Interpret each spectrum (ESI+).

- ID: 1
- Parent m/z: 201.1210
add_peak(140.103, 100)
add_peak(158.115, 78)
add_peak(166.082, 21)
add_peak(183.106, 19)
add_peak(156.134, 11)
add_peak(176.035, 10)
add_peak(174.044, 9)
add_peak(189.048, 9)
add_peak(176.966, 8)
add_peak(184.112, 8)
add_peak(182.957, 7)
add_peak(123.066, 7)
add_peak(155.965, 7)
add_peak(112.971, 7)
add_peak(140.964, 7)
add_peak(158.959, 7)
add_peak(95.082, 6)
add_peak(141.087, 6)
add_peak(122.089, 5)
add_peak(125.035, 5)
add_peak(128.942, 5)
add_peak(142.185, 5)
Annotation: Ion formula C9H17N2O3+; adduct and structure open. A better scan would help confirm this. Some main peaks are unassigned, so the spectrum may be mixed. It comes off at 2.2 min.

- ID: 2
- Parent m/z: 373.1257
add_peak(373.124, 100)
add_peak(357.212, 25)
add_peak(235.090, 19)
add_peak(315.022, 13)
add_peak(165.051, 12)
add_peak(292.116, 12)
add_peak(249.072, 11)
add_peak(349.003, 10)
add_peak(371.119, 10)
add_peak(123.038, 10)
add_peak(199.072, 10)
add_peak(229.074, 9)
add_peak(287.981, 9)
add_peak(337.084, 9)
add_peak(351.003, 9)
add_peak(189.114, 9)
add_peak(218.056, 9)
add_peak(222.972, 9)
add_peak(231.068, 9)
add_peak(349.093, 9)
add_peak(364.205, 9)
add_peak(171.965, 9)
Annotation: Ion formula probably C18H22NaO7+. Another ion of the same compound would help confirm this. It comes off at 2.3 min.

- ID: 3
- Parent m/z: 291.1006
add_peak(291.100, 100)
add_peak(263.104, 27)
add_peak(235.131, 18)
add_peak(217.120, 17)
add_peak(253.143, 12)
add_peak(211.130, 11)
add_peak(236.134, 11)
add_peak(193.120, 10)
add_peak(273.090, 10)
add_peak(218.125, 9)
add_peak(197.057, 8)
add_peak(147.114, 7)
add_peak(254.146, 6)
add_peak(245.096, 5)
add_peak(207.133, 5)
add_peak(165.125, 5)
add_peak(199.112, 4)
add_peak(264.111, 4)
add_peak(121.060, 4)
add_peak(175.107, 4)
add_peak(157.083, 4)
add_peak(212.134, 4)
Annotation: Ion formula probably C19H15O3+. A better scan would help confirm this. It comes off at 2.8 min.

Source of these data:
Organism or sample type: Homo sapiens
Acquired on: maXis
Study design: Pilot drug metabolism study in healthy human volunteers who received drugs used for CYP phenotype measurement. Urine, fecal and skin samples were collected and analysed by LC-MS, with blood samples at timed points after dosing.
Clinical group: healthy
Material: skin
Data set: DrugMetabolism
Tags: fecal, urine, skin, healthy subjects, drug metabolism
